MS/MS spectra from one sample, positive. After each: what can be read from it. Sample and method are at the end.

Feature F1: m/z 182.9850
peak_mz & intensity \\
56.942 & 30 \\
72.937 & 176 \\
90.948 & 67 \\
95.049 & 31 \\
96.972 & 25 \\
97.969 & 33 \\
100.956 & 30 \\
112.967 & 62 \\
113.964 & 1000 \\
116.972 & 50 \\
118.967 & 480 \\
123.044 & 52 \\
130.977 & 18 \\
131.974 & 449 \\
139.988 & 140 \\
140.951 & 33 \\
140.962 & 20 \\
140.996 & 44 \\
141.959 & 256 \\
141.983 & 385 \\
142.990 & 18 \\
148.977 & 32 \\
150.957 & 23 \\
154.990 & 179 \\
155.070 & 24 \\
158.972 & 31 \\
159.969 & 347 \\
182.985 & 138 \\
Likely inorganic or metal-containing ion. RT = 12.2 min

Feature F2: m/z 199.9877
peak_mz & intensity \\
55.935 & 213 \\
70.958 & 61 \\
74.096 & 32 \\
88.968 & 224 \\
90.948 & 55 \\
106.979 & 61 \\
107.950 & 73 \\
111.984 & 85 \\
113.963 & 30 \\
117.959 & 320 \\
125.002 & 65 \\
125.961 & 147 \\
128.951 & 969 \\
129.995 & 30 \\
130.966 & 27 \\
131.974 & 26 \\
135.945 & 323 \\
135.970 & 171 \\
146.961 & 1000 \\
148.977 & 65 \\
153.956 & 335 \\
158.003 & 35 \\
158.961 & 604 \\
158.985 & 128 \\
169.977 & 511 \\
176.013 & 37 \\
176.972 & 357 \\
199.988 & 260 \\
Likely inorganic or metal-containing ion. RT = 12.2 min

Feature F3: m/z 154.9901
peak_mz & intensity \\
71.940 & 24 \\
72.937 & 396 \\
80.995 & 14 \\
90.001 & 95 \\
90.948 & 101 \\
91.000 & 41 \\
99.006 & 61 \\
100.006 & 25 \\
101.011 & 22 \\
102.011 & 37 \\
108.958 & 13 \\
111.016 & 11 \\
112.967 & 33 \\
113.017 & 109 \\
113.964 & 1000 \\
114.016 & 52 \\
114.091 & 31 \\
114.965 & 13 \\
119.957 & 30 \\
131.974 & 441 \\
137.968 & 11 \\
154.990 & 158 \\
Reads as iron adduct ion (FeC4H7N2O+). RT = 12.2 min

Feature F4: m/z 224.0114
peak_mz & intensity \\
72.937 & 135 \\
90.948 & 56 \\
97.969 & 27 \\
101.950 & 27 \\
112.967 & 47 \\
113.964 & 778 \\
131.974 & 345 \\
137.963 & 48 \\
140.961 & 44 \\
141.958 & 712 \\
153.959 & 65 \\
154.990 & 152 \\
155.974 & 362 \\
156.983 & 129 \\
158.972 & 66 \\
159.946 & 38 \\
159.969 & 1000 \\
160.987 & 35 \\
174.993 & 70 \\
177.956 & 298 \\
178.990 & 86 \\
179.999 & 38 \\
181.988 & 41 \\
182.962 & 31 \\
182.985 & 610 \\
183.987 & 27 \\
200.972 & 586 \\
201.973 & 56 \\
Likely inorganic or metal-containing ion. RT = 12.2 min

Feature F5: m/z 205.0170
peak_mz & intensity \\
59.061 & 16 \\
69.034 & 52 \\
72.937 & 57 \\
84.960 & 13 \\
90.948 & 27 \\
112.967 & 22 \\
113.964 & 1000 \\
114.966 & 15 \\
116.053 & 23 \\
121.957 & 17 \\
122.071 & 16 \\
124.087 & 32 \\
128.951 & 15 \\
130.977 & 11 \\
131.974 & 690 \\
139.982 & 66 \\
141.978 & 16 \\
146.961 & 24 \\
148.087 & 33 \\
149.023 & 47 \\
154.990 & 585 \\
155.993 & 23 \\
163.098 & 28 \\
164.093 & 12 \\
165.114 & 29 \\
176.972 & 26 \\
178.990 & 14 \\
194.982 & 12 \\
Reads as iron adduct ion (FeC7H9N4+). RT = 12.2 min

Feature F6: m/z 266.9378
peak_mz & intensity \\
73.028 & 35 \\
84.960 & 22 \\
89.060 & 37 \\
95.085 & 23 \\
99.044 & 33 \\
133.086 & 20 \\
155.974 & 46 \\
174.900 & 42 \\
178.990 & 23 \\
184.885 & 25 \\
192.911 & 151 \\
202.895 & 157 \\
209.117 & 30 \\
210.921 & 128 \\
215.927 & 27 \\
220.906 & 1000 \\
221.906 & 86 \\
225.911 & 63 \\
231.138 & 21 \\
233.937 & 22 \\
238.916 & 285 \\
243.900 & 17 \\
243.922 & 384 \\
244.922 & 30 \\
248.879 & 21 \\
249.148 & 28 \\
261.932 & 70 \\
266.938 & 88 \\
Likely inorganic or metal-containing ion. RT = 12.2 min

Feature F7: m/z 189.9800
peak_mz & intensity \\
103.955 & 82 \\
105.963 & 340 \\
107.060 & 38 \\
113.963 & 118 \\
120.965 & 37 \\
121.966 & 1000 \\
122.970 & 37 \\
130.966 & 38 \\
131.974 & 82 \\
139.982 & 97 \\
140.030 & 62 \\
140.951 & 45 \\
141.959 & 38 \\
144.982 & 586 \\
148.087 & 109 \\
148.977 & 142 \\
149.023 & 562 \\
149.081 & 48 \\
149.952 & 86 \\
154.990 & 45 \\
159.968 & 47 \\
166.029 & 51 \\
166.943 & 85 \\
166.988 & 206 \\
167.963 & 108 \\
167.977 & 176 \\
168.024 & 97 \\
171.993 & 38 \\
Likely inorganic or metal-containing ion. RT = 12.2 min

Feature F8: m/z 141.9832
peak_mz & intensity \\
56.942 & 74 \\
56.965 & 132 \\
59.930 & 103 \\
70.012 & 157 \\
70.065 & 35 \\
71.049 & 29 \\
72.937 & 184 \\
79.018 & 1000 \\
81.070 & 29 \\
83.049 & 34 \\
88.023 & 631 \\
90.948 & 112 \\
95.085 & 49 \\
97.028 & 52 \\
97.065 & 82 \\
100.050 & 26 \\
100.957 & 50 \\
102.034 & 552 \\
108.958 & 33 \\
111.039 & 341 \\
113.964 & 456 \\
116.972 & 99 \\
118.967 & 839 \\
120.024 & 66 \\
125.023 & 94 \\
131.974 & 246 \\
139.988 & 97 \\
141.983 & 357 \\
Reads as chromium adduct ion (CrC2H6N2O2+). A better scan would help confirm this. RT = 12.2 min

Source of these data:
Source given for the study: built environment
MS platform: Q Exactive
Study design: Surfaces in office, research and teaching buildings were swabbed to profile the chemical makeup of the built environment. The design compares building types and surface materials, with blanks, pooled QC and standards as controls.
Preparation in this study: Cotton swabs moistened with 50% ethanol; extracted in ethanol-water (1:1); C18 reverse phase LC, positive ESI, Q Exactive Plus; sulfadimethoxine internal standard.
This injection: material: linoleum surface swab; method: C18 positive ESI Q Exactive Plus; extract: 50% ethanol; surface location: floor_by_exit; setting: research building
Title: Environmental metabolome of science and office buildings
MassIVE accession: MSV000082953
